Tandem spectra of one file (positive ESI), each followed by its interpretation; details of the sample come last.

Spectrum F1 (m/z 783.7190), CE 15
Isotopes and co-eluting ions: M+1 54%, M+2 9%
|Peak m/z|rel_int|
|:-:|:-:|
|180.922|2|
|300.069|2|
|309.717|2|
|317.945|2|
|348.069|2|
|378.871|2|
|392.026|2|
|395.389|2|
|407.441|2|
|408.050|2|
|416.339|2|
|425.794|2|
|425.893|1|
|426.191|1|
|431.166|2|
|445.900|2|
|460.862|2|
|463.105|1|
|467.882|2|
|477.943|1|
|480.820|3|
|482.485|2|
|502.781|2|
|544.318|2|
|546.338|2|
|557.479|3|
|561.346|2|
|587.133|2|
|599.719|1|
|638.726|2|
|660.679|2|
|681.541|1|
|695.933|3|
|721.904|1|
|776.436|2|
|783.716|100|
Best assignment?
Best ion formula, uncertain: C47H95N2O6+. This ion alone may not settle the call. RT 12.8 min.

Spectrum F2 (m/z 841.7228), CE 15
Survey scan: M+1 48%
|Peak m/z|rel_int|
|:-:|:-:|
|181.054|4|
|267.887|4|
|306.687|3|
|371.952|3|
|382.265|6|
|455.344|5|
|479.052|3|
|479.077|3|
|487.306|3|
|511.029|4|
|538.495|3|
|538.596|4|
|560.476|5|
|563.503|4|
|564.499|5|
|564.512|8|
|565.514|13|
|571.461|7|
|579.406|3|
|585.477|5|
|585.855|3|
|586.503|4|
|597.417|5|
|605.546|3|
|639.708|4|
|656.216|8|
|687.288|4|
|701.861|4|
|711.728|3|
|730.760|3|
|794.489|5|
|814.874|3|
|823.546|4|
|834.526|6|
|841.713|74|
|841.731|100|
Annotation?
Best ion formula, uncertain: C52H98NaO6+. This ion alone may not settle the call. RT 12.8 min.

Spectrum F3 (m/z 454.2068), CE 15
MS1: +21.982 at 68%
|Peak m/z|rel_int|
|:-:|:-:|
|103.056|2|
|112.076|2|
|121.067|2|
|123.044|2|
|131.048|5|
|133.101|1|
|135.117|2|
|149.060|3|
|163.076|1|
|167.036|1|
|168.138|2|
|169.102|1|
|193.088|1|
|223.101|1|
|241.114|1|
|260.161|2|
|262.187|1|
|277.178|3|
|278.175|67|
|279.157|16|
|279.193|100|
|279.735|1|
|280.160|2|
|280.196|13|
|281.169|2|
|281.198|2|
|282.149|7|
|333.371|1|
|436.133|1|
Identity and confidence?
Composition C22H32NO9+; not identified further. This scan alone may not settle the call. RT 6.0 min.

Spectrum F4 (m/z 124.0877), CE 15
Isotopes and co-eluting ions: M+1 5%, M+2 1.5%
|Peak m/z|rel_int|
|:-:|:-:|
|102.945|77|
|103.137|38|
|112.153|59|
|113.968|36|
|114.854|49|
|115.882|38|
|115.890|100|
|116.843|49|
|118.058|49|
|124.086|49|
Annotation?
Composition C6H10N3+; not identified further. This scan alone may not settle the call. Much of the strong signal is not assigned to this ion. RT 10.2 min.

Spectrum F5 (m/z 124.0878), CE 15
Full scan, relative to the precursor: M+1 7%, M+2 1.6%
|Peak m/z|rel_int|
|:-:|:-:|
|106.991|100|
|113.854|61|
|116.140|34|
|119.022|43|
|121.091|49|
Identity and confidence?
Best ion formula, uncertain: C6H10N3+. This scan alone may not settle the call. Much of the strong signal is not assigned to this ion. RT 9.7 min.

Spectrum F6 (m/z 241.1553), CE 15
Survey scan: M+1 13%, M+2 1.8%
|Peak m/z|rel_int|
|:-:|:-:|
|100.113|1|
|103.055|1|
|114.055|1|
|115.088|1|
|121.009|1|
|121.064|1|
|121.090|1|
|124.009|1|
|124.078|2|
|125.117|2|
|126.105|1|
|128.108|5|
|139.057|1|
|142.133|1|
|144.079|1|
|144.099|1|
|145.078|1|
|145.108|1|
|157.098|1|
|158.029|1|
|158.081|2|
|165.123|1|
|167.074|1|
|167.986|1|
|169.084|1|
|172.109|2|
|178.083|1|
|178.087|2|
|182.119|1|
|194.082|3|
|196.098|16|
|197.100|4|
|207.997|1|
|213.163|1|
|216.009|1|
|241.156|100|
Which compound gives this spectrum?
Best ion formula, uncertain: C12H21N2O3+. This scan alone may not settle the call. (p = 0.80). RT 1.2 min.
Annotated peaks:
  100.113 C6H14N+
  103.055 C8H7+
  114.055 C5H8NO2+
  121.064 C8H9O+
  128.108 C7H14NO+
  157.098 C7H13N2O2+ loss of C5H8O
  158.081 C7H12NO3+ loss of C5H9N
  165.123 C6H17N2O3+ loss of C6H4
  178.087 C10H12NO2+ loss of C2H9NO
  182.119 C10H16NO2+ loss of C2H5NO
  196.098 C10H14NO3+ loss of C2H7N
  241.156 C12H21N2O3+ (precursor)

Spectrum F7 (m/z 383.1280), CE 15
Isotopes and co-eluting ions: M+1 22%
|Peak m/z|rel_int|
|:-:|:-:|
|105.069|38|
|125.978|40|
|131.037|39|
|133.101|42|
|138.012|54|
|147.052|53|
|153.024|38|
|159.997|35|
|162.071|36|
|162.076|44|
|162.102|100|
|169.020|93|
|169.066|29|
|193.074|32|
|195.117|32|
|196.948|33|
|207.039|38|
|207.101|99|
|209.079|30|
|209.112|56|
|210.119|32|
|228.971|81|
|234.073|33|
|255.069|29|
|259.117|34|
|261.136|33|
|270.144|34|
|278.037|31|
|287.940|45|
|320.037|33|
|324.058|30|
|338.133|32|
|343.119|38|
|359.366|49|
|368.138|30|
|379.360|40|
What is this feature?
Best ion formula, uncertain: C16H24NaO9+. This scan alone may not settle the call. Much of the strong signal is not assigned to this ion. RT 3.9 min.

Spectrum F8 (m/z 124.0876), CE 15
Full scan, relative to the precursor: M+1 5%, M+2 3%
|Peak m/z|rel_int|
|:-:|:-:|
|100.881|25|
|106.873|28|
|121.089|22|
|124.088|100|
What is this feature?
Composition C6H10N3+; not identified further. This scan alone may not settle the call. RT 12.7 min.

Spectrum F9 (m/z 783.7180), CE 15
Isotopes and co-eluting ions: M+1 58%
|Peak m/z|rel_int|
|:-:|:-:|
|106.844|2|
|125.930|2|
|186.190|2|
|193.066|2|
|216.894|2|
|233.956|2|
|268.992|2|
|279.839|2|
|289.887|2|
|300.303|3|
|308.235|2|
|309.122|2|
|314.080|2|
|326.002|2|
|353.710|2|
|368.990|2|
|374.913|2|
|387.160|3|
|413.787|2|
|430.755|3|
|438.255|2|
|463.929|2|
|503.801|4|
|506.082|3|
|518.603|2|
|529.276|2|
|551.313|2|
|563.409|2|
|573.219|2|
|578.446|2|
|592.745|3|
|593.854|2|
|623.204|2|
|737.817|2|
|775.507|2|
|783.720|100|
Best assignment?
Best ion formula, uncertain: C47H95N2O6+. This ion alone may not settle the call. RT 11.3 min.

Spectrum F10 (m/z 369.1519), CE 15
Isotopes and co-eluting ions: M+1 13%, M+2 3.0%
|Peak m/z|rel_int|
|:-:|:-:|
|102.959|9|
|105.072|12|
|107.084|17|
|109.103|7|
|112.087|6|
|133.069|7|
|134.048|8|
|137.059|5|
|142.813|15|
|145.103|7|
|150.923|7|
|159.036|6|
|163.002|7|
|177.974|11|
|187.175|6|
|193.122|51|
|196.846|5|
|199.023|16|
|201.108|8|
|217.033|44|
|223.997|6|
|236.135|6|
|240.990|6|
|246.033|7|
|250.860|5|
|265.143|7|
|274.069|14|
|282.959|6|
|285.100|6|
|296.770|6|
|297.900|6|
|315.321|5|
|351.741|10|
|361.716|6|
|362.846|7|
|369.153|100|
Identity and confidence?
Best ion formula, uncertain: C16H26NaO8+. RT 4.7 min.

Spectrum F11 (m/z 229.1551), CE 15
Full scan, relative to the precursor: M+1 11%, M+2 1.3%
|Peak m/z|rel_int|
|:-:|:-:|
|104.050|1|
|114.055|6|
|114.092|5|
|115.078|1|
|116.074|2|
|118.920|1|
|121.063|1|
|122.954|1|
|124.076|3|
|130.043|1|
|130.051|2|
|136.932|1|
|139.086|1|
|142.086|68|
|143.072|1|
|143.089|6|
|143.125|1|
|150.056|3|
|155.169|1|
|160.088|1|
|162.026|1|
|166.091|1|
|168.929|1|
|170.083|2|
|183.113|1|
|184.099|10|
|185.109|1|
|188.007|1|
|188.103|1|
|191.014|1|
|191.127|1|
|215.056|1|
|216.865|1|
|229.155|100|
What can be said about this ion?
Tentatively Tmap, CC(C(=O)N1CCCC1C(=O)[O-])[N+](C)(C)C (C11H21N2O3, [M]+). (p = 0.65). RT 1.3 min.
Possible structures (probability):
  Tmap, CC(C(=O)N1CCCC1C(=O)[O-])[N+](C)(C)C as [M]+ (65%)
  C[N+](C)(C)CCC(=O)N1CCCC1C(=O)O as [M]+ (in silico) (3%)
  not listed (32%)
Annotated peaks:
  114.055 C5H8NO2+
  114.092 C6H12NO+
  124.076 C7H10NO+
  142.086 C7H12NO2+ loss of C4H9NO
  229.155 C11H21N2O3+ (precursor)

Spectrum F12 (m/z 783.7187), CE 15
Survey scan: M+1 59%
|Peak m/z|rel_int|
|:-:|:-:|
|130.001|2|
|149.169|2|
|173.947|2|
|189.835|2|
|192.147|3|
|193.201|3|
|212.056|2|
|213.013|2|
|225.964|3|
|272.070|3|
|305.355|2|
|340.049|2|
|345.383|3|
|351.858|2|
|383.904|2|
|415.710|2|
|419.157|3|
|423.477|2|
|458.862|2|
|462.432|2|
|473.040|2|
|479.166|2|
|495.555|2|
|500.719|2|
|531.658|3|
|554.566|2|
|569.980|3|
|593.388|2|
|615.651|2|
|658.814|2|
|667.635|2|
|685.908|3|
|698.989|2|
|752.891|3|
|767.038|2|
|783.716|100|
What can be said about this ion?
Best ion formula, uncertain: C47H95N2O6+. This ion alone may not settle the call. RT 11.6 min.

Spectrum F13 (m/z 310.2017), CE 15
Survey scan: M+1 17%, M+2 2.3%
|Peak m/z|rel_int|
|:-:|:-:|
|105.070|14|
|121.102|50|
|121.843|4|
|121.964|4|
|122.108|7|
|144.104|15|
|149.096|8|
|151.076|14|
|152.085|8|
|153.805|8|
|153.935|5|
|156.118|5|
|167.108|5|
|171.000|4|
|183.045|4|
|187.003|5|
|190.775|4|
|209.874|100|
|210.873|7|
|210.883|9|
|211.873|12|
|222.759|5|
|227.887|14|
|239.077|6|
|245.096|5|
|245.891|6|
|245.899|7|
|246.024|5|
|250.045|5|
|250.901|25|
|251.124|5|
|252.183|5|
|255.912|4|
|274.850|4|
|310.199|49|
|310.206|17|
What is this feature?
Best ion formula, uncertain: C17H28NO4+. Much of the strong signal is not assigned to this ion. RT 5.6 min.

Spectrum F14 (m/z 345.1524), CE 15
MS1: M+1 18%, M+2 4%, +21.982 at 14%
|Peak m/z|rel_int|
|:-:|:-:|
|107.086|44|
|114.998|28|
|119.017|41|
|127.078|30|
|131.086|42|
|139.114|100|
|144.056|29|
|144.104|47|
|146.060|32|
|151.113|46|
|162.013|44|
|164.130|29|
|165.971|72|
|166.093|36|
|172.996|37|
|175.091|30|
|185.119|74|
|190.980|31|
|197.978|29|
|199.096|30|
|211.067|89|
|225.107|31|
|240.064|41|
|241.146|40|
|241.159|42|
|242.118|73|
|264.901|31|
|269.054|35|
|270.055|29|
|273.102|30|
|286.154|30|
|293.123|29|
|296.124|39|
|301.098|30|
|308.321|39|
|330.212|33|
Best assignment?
Best ion formula, uncertain: C14H26NaO8+. This scan alone may not settle the call. Much of the strong signal is not assigned to this ion. RT 3.1 min.

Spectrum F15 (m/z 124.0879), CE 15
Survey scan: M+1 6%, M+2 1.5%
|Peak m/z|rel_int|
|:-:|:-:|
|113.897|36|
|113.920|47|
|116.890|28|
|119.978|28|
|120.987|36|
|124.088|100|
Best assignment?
Best ion formula, uncertain: C6H10N3+. This scan alone may not settle the call. RT 12.3 min.

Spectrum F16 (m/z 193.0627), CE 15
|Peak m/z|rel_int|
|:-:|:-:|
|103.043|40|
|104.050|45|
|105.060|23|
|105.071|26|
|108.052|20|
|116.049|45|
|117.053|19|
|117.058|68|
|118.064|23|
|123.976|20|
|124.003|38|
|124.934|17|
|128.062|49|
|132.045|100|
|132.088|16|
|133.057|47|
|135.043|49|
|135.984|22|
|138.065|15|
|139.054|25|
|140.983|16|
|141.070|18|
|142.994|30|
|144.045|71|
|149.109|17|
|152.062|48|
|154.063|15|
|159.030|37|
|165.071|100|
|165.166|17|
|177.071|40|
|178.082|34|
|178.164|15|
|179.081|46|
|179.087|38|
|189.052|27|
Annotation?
Best ion formula, uncertain: C12H10NaO+. This ion alone may not settle the call. Much of the strong signal is not assigned to this ion. The spectrum may be mixed. RT 4.2 min.

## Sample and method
Mass spectrometer: Waters SYNAPT G2-S
